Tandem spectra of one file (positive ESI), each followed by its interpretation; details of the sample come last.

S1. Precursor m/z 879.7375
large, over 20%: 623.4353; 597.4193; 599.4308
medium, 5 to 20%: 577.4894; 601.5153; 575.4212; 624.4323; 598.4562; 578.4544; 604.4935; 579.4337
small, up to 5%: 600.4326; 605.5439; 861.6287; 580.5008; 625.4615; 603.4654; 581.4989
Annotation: The ion is C55H100NaO6+. A better scan would help confirm this. tR 27.5 min.

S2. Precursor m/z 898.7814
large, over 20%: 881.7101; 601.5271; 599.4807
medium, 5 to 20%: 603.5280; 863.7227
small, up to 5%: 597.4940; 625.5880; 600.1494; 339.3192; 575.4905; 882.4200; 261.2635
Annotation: The ion is C57H104NO6+. Some main peaks are unassigned, so the spectrum may be mixed. tR 27.2 min.

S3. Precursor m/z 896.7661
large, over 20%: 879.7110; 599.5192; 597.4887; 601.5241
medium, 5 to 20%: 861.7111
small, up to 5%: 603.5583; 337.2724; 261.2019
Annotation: The ion is C57H102NO6+. Some main peaks are unassigned, so the spectrum may be mixed. tR 26.7 min.

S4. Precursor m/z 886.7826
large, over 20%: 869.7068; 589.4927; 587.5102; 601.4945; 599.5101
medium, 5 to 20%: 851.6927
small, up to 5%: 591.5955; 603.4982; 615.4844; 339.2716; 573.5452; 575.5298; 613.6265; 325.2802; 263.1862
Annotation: Ion formula probably C56H104NO6+. Some main peaks are unassigned, so the spectrum may be mixed. tR 27.2 min.

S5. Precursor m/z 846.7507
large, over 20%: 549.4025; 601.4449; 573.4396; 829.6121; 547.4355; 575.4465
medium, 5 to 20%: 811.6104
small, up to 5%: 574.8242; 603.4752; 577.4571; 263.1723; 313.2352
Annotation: Ion formula probably C53H100NO6+. A better scan would help confirm this. Some main peaks are unassigned, so the spectrum may be mixed. tR 27.0 min.

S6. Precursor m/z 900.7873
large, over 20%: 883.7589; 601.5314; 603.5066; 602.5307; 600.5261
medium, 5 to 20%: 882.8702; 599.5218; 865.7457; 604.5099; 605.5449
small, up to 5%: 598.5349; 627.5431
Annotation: The ion is C57H104NO6+. The selected precursor is its M+2 isotope peak. tR 27.2 min.

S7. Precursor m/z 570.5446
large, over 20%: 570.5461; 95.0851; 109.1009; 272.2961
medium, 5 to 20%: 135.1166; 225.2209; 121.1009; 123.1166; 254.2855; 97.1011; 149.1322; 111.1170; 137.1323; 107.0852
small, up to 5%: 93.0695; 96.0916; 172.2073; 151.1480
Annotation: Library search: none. No confident formula. Low-mass fragments fit 135.1166 C10H15+, 123.1166 C9H15+, 121.1009 C9H13+, 109.1009 C8H13+, 95.0851 C7H11+. tR 27.4 min.

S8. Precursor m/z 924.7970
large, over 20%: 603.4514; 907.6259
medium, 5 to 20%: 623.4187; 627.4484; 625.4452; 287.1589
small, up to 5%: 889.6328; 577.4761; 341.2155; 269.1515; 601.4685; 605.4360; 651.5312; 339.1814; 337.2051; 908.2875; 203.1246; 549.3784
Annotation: Ion formula probably C59H106NO6+. tR 27.4 min.

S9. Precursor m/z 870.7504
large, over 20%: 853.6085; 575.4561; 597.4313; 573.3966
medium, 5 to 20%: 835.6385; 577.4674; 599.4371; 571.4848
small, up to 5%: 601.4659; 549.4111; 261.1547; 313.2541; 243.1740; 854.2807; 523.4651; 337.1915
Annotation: Ion formula probably C55H100NO6+. Some main peaks are unassigned, so the spectrum may be mixed. tR 26.8 min.

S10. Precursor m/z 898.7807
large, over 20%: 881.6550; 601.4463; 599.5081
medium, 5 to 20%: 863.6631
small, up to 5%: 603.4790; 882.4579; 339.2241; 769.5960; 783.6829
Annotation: Ion formula probably C57H104NO6+. Likely class: Glycerolipids. Estimated probability 0.85. tR 27.0 min.

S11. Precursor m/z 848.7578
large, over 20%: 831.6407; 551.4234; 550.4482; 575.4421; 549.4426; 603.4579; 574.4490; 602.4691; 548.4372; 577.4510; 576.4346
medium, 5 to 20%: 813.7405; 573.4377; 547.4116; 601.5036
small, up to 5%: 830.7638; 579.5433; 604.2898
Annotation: Ion formula probably C53H100NO6+. The selected precursor is its M+2 isotope peak. tR 27.0 min.

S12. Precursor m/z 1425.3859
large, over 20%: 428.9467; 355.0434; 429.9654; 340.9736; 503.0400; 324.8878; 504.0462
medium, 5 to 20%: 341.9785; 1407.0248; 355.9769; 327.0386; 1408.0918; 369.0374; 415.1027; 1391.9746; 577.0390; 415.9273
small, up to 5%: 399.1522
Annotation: Likely siloxane background ion. A better scan would help confirm this. Estimated probability 0.93. tR 26.6 min.

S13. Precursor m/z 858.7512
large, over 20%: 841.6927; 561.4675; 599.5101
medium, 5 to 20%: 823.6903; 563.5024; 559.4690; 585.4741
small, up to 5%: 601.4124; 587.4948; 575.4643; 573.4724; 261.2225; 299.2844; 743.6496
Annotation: The ion is C54H100NO6+. Some main peaks are unassigned, so the spectrum may be mixed. tR 26.8 min.

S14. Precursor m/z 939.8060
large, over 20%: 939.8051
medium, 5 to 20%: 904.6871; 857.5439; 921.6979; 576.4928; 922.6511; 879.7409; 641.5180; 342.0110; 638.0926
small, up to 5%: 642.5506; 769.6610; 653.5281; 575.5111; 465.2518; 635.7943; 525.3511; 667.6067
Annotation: Ion formula probably C59H107N2O6+. This ion alone may not settle the call. tR 27.1 min.

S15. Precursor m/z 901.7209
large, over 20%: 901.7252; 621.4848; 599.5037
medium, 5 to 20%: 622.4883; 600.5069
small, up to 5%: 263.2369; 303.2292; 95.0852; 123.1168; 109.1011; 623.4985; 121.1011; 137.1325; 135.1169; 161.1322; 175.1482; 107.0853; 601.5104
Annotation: Ion formula probably C57H98NaO6+. tR 26.6 min.

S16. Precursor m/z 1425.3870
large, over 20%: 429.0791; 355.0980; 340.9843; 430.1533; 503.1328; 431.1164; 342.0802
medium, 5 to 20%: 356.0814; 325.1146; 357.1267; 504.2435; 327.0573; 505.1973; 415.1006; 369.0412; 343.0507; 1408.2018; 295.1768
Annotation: Likely siloxane background ion. A better scan would help confirm this. Estimated probability 0.93. tR 26.6 min.

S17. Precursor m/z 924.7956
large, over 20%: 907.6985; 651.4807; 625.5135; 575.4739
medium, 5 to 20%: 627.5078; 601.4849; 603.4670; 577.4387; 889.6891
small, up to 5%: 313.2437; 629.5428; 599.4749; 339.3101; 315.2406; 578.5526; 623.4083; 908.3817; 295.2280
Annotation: Ion formula probably C59H106NO6+. Some main peaks are unassigned, so the spectrum may be mixed. tR 27.3 min.

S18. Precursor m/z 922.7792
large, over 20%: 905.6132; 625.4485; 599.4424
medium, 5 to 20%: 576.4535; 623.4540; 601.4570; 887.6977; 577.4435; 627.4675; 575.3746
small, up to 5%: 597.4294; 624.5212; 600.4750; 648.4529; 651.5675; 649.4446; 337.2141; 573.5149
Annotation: Ion formula probably C59H104NO6+. A better scan would help confirm this. Some main peaks are unassigned, so the spectrum may be mixed. tR 26.8 min.

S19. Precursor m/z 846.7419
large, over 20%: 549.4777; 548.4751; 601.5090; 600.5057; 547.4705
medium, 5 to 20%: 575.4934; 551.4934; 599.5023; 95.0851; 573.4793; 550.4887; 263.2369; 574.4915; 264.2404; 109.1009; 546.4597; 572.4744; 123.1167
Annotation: The ion is C53H98NO6+. The selected precursor is its M+2 isotope peak. tR 26.6 min.

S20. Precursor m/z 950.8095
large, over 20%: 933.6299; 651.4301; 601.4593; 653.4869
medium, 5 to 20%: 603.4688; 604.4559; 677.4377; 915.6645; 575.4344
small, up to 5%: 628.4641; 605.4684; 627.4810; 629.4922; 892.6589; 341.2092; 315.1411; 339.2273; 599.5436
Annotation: Ion formula probably C61H106NO6+. The selected precursor is its M+2 isotope peak. tR 27.3 min.

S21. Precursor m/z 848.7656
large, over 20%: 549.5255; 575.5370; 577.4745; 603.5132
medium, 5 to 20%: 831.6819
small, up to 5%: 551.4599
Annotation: Ion formula probably C53H102NO6+. tR 27.4 min.

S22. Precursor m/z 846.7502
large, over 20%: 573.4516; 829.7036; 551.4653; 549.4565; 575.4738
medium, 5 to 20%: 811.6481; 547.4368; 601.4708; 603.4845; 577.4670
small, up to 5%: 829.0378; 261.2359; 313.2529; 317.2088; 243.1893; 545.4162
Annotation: Ion formula probably C53H100NO6+. Some main peaks are unassigned, so the spectrum may be mixed. tR 27.1 min.

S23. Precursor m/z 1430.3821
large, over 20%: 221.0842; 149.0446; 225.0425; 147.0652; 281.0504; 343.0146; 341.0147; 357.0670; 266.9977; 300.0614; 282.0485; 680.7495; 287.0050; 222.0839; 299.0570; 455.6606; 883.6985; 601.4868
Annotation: Likely siloxane background ion. A better scan would help confirm this. Estimated probability 0.93. tR 26.5 min.

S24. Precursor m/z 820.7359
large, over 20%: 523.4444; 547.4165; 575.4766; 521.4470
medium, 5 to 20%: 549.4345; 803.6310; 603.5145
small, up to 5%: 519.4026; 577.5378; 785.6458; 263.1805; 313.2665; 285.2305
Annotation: The ion is C51H98NO6+. A better scan would help confirm this. Some main peaks are unassigned, so the spectrum may be mixed. tR 27.0 min.

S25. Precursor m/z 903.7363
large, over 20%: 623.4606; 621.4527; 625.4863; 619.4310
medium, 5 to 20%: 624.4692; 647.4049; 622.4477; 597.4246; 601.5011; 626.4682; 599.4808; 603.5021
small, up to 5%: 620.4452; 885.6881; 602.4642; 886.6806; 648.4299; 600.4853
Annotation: The ion is C57H100NaO6+. A better scan would help confirm this. tR 27.2 min.

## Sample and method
Organism: Homo sapiens
Acquired on: LTQ Velos ETD
Study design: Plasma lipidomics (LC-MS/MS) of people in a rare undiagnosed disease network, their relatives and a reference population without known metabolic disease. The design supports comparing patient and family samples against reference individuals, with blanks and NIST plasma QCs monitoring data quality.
Method: LC-MS/MS lipidomics positive mode
Material: blood plasma
Clinical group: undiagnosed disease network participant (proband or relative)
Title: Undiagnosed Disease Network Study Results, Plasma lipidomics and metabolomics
